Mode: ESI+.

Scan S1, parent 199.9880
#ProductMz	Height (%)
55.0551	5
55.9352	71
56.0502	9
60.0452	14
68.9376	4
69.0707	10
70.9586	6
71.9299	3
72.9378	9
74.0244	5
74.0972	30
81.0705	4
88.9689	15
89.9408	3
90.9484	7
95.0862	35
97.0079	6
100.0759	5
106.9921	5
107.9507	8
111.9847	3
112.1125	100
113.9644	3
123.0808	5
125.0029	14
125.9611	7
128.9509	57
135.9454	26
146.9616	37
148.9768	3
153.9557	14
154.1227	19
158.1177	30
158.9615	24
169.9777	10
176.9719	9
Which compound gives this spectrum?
Reads as iron adduct ion (FeC5H8N2O3+). Retention 5.7 min.

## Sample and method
Source: Mus musculus domesticus
MS platform: Q Exactive
Run details: material: serum
Dataset: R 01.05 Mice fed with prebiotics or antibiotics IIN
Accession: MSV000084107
